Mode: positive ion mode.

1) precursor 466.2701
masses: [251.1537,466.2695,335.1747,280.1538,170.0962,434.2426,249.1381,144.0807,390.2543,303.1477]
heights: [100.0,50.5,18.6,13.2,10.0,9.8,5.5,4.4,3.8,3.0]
assignment: ["C17H19N2+","C27H36N3O4+ precursor","C21H23N2O2+","C15H22NO4+","C12H12N+","C26H32N3O3+ (loss of CH4O)","C17H17N2+","C10H10N+",null,null]
What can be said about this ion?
Ion C27H36N3O4+, likely [M+H]+ of C27H35N3O4; structure open. It comes off at 363 s.

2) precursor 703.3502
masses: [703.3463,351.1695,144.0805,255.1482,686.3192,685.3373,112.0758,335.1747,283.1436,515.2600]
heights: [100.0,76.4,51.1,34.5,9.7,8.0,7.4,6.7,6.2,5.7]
assignment: ["C42H47N4O6+ precursor","C21H23N2O3+","C10H10N+","C16H19N2O+",null,"C42H45N4O5+ (loss of H2O)","C6H10NO+","C21H23N2O2+","C17H19N2O2+","C36H35O3+"]
Identity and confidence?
Tentative composition C42H47N4O6+. It comes off at 364 s.
Possible structures for C42H46N4O6 [M+H]+ (probability): CCC12CC(C(=O)OC)=C3Nc4ccccc4C34CCN(C(c3ccc5c(c3)C36CCN7CC=CC8(CC3(C(=O)OC)C(O)(N5)C8C)C76)C3OC31)C42 14% | other 86%

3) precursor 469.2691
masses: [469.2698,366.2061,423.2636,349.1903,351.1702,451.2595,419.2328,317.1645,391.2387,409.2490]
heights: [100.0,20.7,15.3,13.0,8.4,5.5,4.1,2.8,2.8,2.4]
assignment: ["C27H37N2O5+ precursor","C23H28NO3+","C26H35N2O3+ (loss of CH2O2)","C22H25N2O2+","C21H23N2O3+","C27H35N2O4+ (loss of H2O)","C26H31N2O3+ (loss of CH6O2)",null,"C25H31N2O2+ (loss of C2H6O3)","C25H33N2O3+ (loss of C2H4O2)"]
Which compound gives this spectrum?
Ion C27H37N2O5+, likely [M+H]+ of C27H36N2O5; structure open. It comes off at 364 s.

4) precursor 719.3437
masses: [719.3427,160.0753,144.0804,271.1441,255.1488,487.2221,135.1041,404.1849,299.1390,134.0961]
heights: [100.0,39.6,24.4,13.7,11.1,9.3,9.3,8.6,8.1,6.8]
assignment: ["C42H47N4O7+ precursor","C10H10NO+","C10H10N+","C16H19N2O2+","C16H19N2O+","C29H31N2O5+","C9H13N+•","C25H26NO4+","C17H19N2O3+","C9H12N+"]
What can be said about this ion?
Tentative composition C42H47N4O7+. It comes off at 365 s.

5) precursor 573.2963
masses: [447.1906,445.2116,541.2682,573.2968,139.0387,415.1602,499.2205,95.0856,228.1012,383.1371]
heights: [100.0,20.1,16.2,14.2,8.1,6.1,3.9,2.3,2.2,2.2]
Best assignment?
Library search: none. Formula candidates: C34H41N2O6+ 0.10. It comes off at 365 s.

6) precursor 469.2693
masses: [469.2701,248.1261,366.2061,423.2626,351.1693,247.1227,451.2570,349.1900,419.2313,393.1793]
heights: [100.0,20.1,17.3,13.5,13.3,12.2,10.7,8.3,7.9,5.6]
assignment: ["C27H37N2O5+ precursor",null,"C23H28NO3+","C26H35N2O3+ (loss of CH2O2)","C21H23N2O3+","C17H15N2+",null,"C22H25N2O2+","C26H31N2O3+ (loss of CH6O2)",null]
What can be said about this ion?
Ion C27H37N2O5+, likely [M+H]+ of C27H36N2O5; structure open. It comes off at 365 s.

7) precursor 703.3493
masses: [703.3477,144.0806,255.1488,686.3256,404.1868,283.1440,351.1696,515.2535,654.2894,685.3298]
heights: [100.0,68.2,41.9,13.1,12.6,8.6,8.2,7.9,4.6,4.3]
assignment: ["C42H47N4O6+ precursor","C10H10N+","C16H19N2O+","C42H44N3O6+ (loss of NH3)","C25H26NO4+","C17H19N2O2+","C21H23N2O3+","C31H35N2O5+",null,null]
Which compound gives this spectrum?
Ion C42H47N4O6+, likely [M+H]+ of C42H46N4O6; structure open. It comes off at 365 s.
Possible structures for C42H46N4O6 [M+H]+ (probability): CCC12C=CCN3CCC4(C(=C(C(=O)OC)C1)Nc1cc(O)c(C5C6OC6C67CCC8(Nc9ccccc9C89CCN5C69)C(C(=O)OC)C7)cc14)C32 8% | Melosuavine E, CCC12C=CCN3CCC4(C(=Nc5cc(O)c(C6C=CC7(CC)CC(C(=O)OC)C8=Nc9c(O)cccc9C89CCN6C79)cc54)C(C(=O)OC)C1)C32 6% | CCC12CC(C(=O)OC)=C3Nc4ccccc4C34CCN(C(c3ccc5c(c3)C36CCN7CC=CC8(CC3(C(=O)OC)C(O)(N5)C8C)C76)C3OC31)C42 4% | other 82%

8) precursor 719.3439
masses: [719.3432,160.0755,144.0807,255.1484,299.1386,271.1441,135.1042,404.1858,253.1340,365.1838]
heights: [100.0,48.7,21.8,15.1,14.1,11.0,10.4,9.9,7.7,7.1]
assignment: ["C42H47N4O7+ precursor","C10H10NO+","C10H10N+","C16H19N2O+","C17H19N2O3+","C16H19N2O2+","C9H13N+•","C25H26NO4+","C16H17N2O+",null]
Identity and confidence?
Tentative composition C42H47N4O7+. It comes off at 366 s.

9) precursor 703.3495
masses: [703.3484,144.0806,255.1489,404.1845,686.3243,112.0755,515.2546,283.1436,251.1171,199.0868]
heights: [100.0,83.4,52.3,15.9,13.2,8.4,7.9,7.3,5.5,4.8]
assignment: ["C42H47N4O6+ precursor","C10H10N+","C16H19N2O+",null,"C42H44N3O6+ (loss of NH3)","C6H10NO+","C31H35N2O5+","C17H19N2O2+","C16H15N2O+","C12H11N2O+"]
Annotation?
Ion C42H47N4O6+, likely [M+H]+ of C42H46N4O6; structure open. It comes off at 366 s.
Possible structures for C42H46N4O6 [M+H]+ (probability): CCC12C=CCN3CCC4(C(=C(C(=O)OC)C1)Nc1cc(O)c(C5C6OC6C67CCC8(Nc9ccccc9C89CCN5C69)C(C(=O)OC)C7)cc14)C32 8% | Melosuavine E, CCC12C=CCN3CCC4(C(=Nc5cc(O)c(C6C=CC7(CC)CC(C(=O)OC)C8=Nc9c(O)cccc9C89CCN6C79)cc54)C(C(=O)OC)C1)C32 6% | CCC12CC(C(=O)OC)=C3Nc4ccccc4C34CCN(C(c3ccc5c(c3)C36CCN7CC=CC8(CC3(C(=O)OC)C(O)(N5)C8C)C76)C3OC31)C42 4% | other 82%

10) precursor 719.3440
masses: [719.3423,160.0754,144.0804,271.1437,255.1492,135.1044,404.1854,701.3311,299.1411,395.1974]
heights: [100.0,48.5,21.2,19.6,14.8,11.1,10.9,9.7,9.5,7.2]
assignment: ["C42H47N4O7+ precursor","C10H10NO+","C10H10N+","C16H19N2O2+","C16H19N2O+","C9H13N+•","C25H26NO4+","C42H45N4O6+ (loss of H2O)","C20H17N3+•","C23H27N2O4+"]
What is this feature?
Tentative composition C42H47N4O7+. It comes off at 367 s.

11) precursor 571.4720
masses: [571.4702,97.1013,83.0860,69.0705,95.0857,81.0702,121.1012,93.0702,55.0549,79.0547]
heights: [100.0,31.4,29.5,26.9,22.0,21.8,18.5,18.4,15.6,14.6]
assignment: ["C37H63O4+ precursor","C7H13+","C6H11+","C5H9+","C7H11+","C6H9+","C9H13+","C7H9+","C4H7+","C6H7+"]
Which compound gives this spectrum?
Tentative composition C37H63O4+. It comes off at 368 s.

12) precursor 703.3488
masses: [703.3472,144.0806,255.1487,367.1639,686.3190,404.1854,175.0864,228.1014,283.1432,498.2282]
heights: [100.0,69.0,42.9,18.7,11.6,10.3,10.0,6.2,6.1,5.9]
assignment: ["C42H47N4O6+ precursor","C10H10N+","C16H19N2O+","C21H23N2O4+",null,"C25H26NO4+","C10H11N2O+","C14H14NO2+","C17H19N2O2+","C31H32NO5+"]
What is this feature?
Ion C42H47N4O6+, likely [M+H]+ of C42H46N4O6; structure open. It comes off at 368 s.
Possible structures for C42H46N4O6 [M+H]+ (probability): CCC12C=CCN3CCC4(C(=C(C(=O)OC)C1)Nc1cc(O)c(C5C6OC6C67CCC8(Nc9ccccc9C89CCN5C69)C(C(=O)OC)C7)cc14)C32 8% | Melosuavine E, CCC12C=CCN3CCC4(C(=Nc5cc(O)c(C6C=CC7(CC)CC(C(=O)OC)C8=Nc9c(O)cccc9C89CCN6C79)cc54)C(C(=O)OC)C1)C32 6% | CCC12CC(C(=O)OC)=C3Nc4ccccc4C34CCN(C(c3ccc5c(c3)C36CCN7CC=CC8(CC3(C(=O)OC)C(O)(N5)C8C)C76)C3OC31)C42 4% | other 82%

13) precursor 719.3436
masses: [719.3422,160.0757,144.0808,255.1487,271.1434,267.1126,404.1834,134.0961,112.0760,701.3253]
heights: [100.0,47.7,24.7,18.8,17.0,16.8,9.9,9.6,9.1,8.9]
assignment: ["C42H47N4O7+ precursor","C10H10NO+","C10H10N+","C16H19N2O+","C16H19N2O2+","C16H15N2O2+",null,"C9H12N+","C6H10NO+",null]
Identity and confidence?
Tentative composition C42H47N4O7+. It comes off at 369 s.

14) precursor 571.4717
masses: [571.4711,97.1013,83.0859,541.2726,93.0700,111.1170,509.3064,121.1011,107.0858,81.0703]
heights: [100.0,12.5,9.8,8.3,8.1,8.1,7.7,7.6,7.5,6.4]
assignment: ["C37H63O4+ precursor","C7H13+","C6H11+",null,"C7H9+","C8H15+",null,"C9H13+","C8H11+","C6H9+"]
Best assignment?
Tentative composition C37H63O4+. It comes off at 369 s.

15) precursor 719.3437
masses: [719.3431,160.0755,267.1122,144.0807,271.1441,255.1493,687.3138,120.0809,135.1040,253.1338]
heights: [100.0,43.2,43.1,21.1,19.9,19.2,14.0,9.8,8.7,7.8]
assignment: ["C42H47N4O7+ precursor","C10H10NO+","C16H15N2O2+","C10H10N+","C16H19N2O2+","C16H19N2O+",null,"C8H10N+","C9H13N+•","C16H17N2O+"]
What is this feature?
Tentative composition C42H47N4O7+. It comes off at 370 s.

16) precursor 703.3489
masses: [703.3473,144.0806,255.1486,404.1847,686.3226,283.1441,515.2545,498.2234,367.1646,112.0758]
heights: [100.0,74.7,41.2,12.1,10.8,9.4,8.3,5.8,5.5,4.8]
assignment: ["C42H47N4O6+ precursor","C10H10N+","C16H19N2O+",null,"C42H44N3O6+ (loss of NH3)","C17H19N2O2+","C31H35N2O5+",null,"C21H23N2O4+","C6H10NO+"]
Best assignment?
Ion C42H47N4O6+, likely [M+H]+ of C42H46N4O6; structure open. It comes off at 370 s.
Possible structures for C42H46N4O6 [M+H]+ (probability): CCC12C=CCN3CCC4(C(=C(C(=O)OC)C1)Nc1cc(O)c(C5C6OC6C67CCC8(Nc9ccccc9C89CCN5C69)C(C(=O)OC)C7)cc14)C32 8% | Melosuavine E, CCC12C=CCN3CCC4(C(=Nc5cc(O)c(C6C=CC7(CC)CC(C(=O)OC)C8=Nc9c(O)cccc9C89CCN6C79)cc54)C(C(=O)OC)C1)C32 6% | CCC12CC(C(=O)OC)=C3Nc4ccccc4C34CCN(C(c3ccc5c(c3)C36CCN7CC=CC8(CC3(C(=O)OC)C(O)(N5)C8C)C76)C3OC31)C42 4% | other 82%

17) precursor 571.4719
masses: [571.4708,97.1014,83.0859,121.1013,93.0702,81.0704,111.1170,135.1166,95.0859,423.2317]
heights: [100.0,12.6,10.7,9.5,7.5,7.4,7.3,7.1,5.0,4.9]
assignment: ["C37H63O4+ precursor","C7H13+","C6H11+","C9H13+","C7H9+","C6H9+","C8H15+","C10H15+","C7H11+",null]
Which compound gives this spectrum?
Tentative composition C37H63O4+. It comes off at 370 s.

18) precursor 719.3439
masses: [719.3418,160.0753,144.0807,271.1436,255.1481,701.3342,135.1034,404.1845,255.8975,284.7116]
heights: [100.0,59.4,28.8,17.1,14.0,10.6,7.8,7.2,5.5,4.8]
assignment: ["C42H47N4O7+ precursor","C10H10NO+","C10H10N+","C16H19N2O2+","C16H19N2O+","C42H45N4O6+ (loss of H2O)","C9H13N+•",null,null,null]
Best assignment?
Tentative composition C42H47N4O7+. It comes off at 371 s.

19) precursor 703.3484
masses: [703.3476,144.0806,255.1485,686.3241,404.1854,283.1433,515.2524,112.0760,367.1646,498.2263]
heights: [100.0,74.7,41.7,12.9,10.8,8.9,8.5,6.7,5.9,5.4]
assignment: ["C42H47N4O6+ precursor","C10H10N+","C16H19N2O+","C42H44N3O6+ (loss of NH3)","C25H26NO4+","C17H19N2O2+","C31H35N2O5+","C6H10NO+","C21H23N2O4+",null]
What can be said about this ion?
Ion C42H47N4O6+, likely [M+H]+ of C42H46N4O6; structure open. It comes off at 371 s.
Possible structures for C42H46N4O6 [M+H]+ (probability): CCC12C=CCN3CCC4(C(=C(C(=O)OC)C1)Nc1cc(O)c(C5C6OC6C67CCC8(Nc9ccccc9C89CCN5C69)C(C(=O)OC)C7)cc14)C32 8% | Melosuavine E, CCC12C=CCN3CCC4(C(=Nc5cc(O)c(C6C=CC7(CC)CC(C(=O)OC)C8=Nc9c(O)cccc9C89CCN6C79)cc54)C(C(=O)OC)C1)C32 6% | CCC12CC(C(=O)OC)=C3Nc4ccccc4C34CCN(C(c3ccc5c(c3)C36CCN7CC=CC8(CC3(C(=O)OC)C(O)(N5)C8C)C76)C3OC31)C42 4% | other 82%

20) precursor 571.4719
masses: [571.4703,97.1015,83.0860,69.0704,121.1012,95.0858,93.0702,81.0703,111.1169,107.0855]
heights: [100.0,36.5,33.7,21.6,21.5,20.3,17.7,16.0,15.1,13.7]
assignment: ["C37H63O4+ precursor","C7H13+","C6H11+","C5H9+","C9H13+","C7H11+","C7H9+","C6H9+","C8H15+","C8H11+"]
Annotation?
Tentative composition C37H63O4+. It comes off at 371 s.

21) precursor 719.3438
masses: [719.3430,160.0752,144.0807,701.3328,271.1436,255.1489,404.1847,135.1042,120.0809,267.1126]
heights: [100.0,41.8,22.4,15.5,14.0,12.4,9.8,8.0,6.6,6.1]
assignment: ["C42H47N4O7+ precursor","C10H10NO+","C10H10N+","C42H45N4O6+ (loss of H2O)","C16H19N2O2+","C16H19N2O+",null,"C9H13N+•","C8H10N+","C16H15N2O2+"]
Which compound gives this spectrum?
Tentative composition C42H47N4O7+. It comes off at 372 s.

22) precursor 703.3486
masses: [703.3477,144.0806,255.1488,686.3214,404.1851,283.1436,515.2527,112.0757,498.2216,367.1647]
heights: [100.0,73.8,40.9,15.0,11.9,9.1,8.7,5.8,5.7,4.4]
assignment: ["C42H47N4O6+ precursor","C10H10N+","C16H19N2O+","C42H44N3O6+ (loss of NH3)","C25H26NO4+","C17H19N2O2+","C31H35N2O5+","C6H10NO+",null,"C21H23N2O4+"]
Best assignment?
Ion C42H47N4O6+, likely [M+H]+ of C42H46N4O6; structure open. It comes off at 372 s.
Possible structures for C42H46N4O6 [M+H]+ (probability): CCC12C=CCN3CCC4(C(=C(C(=O)OC)C1)Nc1cc(O)c(C5C6OC6C67CCC8(Nc9ccccc9C89CCN5C69)C(C(=O)OC)C7)cc14)C32 8% | Melosuavine E, CCC12C=CCN3CCC4(C(=Nc5cc(O)c(C6C=CC7(CC)CC(C(=O)OC)C8=Nc9c(O)cccc9C89CCN6C79)cc54)C(C(=O)OC)C1)C32 6% | CCC12CC(C(=O)OC)=C3Nc4ccccc4C34CCN(C(c3ccc5c(c3)C36CCN7CC=CC8(CC3(C(=O)OC)C(O)(N5)C8C)C76)C3OC31)C42 4% | other 82%

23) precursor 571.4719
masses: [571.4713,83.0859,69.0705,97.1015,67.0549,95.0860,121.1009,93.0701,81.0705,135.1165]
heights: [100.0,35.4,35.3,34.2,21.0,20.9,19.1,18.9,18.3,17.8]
assignment: ["C37H63O4+ precursor","C6H11+","C5H9+","C7H13+","C5H7+","C7H11+","C9H13+","C7H9+","C6H9+","C10H15+"]
Best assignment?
Tentative composition C37H63O4+. It comes off at 372 s.

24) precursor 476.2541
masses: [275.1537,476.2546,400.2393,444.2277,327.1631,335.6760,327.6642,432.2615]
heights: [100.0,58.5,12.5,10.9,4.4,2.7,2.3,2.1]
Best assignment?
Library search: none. Formula candidates: C28H34N3O4+ 0.53; C21H44KNO6P+ 0.26. Top candidate: [M+H]+ of C28H33N3O4. Assuming C28H34N3O4+: fragments: 444.2277 C27H30N3O3+, 400.2393 C26H30N3O+, 275.1537 C19H19N2+. Precursor loses CH4O to 444.2277. It comes off at 372 s.

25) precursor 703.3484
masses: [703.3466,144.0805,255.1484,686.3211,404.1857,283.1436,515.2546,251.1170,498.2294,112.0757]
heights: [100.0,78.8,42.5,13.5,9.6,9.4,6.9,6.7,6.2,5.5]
assignment: ["C42H47N4O6+ precursor","C10H10N+","C16H19N2O+","C42H44N3O6+ (loss of NH3)","C25H26NO4+","C17H19N2O2+","C31H35N2O5+","C16H15N2O+","C31H32NO5+","C6H10NO+"]
What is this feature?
Ion C42H47N4O6+, likely [M+H]+ of C42H46N4O6; structure open. It comes off at 373 s.
Possible structures for C42H46N4O6 [M+H]+ (probability): CCC12C=CCN3CCC4(C(=C(C(=O)OC)C1)Nc1cc(O)c(C5C6OC6C67CCC8(Nc9ccccc9C89CCN5C69)C(C(=O)OC)C7)cc14)C32 8% | Melosuavine E, CCC12C=CCN3CCC4(C(=Nc5cc(O)c(C6C=CC7(CC)CC(C(=O)OC)C8=Nc9c(O)cccc9C89CCN6C79)cc54)C(C(=O)OC)C1)C32 6% | CCC12CC(C(=O)OC)=C3Nc4ccccc4C34CCN(C(c3ccc5c(c3)C36CCN7CC=CC8(CC3(C(=O)OC)C(O)(N5)C8C)C76)C3OC31)C42 4% | other 82%

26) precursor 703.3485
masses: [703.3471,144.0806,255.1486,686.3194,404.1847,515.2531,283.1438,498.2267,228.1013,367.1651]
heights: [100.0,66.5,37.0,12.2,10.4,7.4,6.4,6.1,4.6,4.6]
assignment: ["C42H47N4O6+ precursor","C10H10N+","C16H19N2O+",null,null,"C31H35N2O5+","C17H19N2O2+",null,"C14H14NO2+","C21H23N2O4+"]
What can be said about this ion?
Ion C42H47N4O6+, likely [M+H]+ of C42H46N4O6; structure open. It comes off at 374 s.
Possible structures for C42H46N4O6 [M+H]+ (probability): CCC12C=CCN3CCC4(C(=C(C(=O)OC)C1)Nc1cc(O)c(C5C6OC6C67CCC8(Nc9ccccc9C89CCN5C69)C(C(=O)OC)C7)cc14)C32 8% | Melosuavine E, CCC12C=CCN3CCC4(C(=Nc5cc(O)c(C6C=CC7(CC)CC(C(=O)OC)C8=Nc9c(O)cccc9C89CCN6C79)cc54)C(C(=O)OC)C1)C32 6% | CCC12CC(C(=O)OC)=C3Nc4ccccc4C34CCN(C(c3ccc5c(c3)C36CCN7CC=CC8(CC3(C(=O)OC)C(O)(N5)C8C)C76)C3OC31)C42 4% | other 82%

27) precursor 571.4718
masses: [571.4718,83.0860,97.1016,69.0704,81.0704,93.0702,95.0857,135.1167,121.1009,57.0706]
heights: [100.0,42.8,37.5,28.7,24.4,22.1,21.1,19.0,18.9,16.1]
assignment: ["C37H63O4+ precursor","C6H11+","C7H13+","C5H9+","C6H9+","C7H9+","C7H11+","C10H15+","C9H13+","C4H9+"]
Which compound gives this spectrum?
Tentative composition C37H63O4+. It comes off at 374 s.

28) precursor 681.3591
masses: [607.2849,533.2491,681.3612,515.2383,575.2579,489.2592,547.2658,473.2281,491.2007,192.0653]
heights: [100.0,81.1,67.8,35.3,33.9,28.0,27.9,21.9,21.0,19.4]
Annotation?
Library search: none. Formula candidates: C34H53N2O12+ 0.11. It comes off at 375 s.

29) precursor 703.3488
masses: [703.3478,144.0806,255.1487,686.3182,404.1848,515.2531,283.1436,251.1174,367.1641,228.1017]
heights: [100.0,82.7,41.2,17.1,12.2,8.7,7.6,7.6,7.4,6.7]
assignment: ["C42H47N4O6+ precursor","C10H10N+","C16H19N2O+",null,"C25H26NO4+","C31H35N2O5+","C17H19N2O2+","C16H15N2O+","C21H23N2O4+","C14H14NO2+"]
Identity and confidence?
Ion C42H47N4O6+, likely [M+H]+ of C42H46N4O6; structure open. It comes off at 375 s.
Possible structures for C42H46N4O6 [M+H]+ (probability): CCC12C=CCN3CCC4(C(=C(C(=O)OC)C1)Nc1cc(O)c(C5C6OC6C67CCC8(Nc9ccccc9C89CCN5C69)C(C(=O)OC)C7)cc14)C32 8% | Melosuavine E, CCC12C=CCN3CCC4(C(=Nc5cc(O)c(C6C=CC7(CC)CC(C(=O)OC)C8=Nc9c(O)cccc9C89CCN6C79)cc54)C(C(=O)OC)C1)C32 6% | CCC12CC(C(=O)OC)=C3Nc4ccccc4C34CCN(C(c3ccc5c(c3)C36CCN7CC=CC8(CC3(C(=O)OC)C(O)(N5)C8C)C76)C3OC31)C42 4% | other 82%

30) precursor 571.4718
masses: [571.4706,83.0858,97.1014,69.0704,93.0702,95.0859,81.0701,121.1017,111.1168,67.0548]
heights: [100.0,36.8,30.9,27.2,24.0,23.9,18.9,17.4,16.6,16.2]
assignment: ["C37H63O4+ precursor","C6H11+","C7H13+","C5H9+","C7H9+","C7H11+","C6H9+","C9H13+","C8H15+","C5H7+"]
Identity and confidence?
Tentative composition C37H63O4+. It comes off at 375 s.

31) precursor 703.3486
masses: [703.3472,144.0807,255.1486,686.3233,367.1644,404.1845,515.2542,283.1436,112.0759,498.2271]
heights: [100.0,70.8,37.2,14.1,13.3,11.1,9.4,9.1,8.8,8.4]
assignment: ["C42H47N4O6+ precursor","C10H10N+","C16H19N2O+","C42H44N3O6+ (loss of NH3)","C21H23N2O4+",null,"C31H35N2O5+","C17H19N2O2+","C6H10NO+","C31H32NO5+"]
What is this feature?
Ion C42H47N4O6+, likely [M+H]+ of C42H46N4O6; structure open. It comes off at 376 s.
Possible structures for C42H46N4O6 [M+H]+ (probability): CCC12C=CCN3CCC4(C(=C(C(=O)OC)C1)Nc1cc(O)c(C5C6OC6C67CCC8(Nc9ccccc9C89CCN5C69)C(C(=O)OC)C7)cc14)C32 8% | Melosuavine E, CCC12C=CCN3CCC4(C(=Nc5cc(O)c(C6C=CC7(CC)CC(C(=O)OC)C8=Nc9c(O)cccc9C89CCN6C79)cc54)C(C(=O)OC)C1)C32 6% | CCC12CC(C(=O)OC)=C3Nc4ccccc4C34CCN(C(c3ccc5c(c3)C36CCN7CC=CC8(CC3(C(=O)OC)C(O)(N5)C8C)C76)C3OC31)C42 4% | other 82%

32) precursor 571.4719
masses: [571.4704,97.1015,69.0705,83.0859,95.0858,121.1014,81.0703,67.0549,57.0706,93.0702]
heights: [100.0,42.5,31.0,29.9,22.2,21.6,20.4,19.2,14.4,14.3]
assignment: ["C37H63O4+ precursor","C7H13+","C5H9+","C6H11+","C7H11+","C9H13+","C6H9+","C5H7+","C4H9+","C7H9+"]
What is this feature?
Tentative composition C37H63O4+. It comes off at 376 s.

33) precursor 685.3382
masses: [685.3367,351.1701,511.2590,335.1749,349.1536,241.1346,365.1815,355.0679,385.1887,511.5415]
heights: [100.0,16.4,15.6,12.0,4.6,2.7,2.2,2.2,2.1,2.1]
assignment: ["C42H45N4O5+ precursor","C21H23N2O3+","C32H35N2O4+","C21H23N2O2+","C21H21N2O3+","C15H17N2O+","C17H25N4O5+",null,null,null]
Best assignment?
Tentative composition C42H45N4O5+. This ion alone may not settle the call. It comes off at 377 s.

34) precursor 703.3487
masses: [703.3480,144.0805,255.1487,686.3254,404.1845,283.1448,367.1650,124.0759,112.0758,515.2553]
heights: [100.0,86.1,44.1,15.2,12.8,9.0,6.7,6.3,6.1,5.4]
assignment: ["C42H47N4O6+ precursor","C10H10N+","C16H19N2O+","C42H44N3O6+ (loss of NH3)",null,"C17H19N2O2+","C21H23N2O4+","C7H10NO+","C6H10NO+","C31H35N2O5+"]
Identity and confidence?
Ion C42H47N4O6+, likely [M+H]+ of C42H46N4O6; structure open. It comes off at 377 s.
Possible structures for C42H46N4O6 [M+H]+ (probability): CCC12C=CCN3CCC4(C(=C(C(=O)OC)C1)Nc1cc(O)c(C5C6OC6C67CCC8(Nc9ccccc9C89CCN5C69)C(C(=O)OC)C7)cc14)C32 8% | Melosuavine E, CCC12C=CCN3CCC4(C(=Nc5cc(O)c(C6C=CC7(CC)CC(C(=O)OC)C8=Nc9c(O)cccc9C89CCN6C79)cc54)C(C(=O)OC)C1)C32 6% | CCC12CC(C(=O)OC)=C3Nc4ccccc4C34CCN(C(c3ccc5c(c3)C36CCN7CC=CC8(CC3(C(=O)OC)C(O)(N5)C8C)C76)C3OC31)C42 4% | other 82%

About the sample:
Organism: Catharanthus roseus
MS platform: Orbitrap Fusion
Study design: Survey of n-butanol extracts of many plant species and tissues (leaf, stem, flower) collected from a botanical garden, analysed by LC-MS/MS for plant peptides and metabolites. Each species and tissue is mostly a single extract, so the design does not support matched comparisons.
Material: stem
Setting: botanical garden, adult live plants
Dataset: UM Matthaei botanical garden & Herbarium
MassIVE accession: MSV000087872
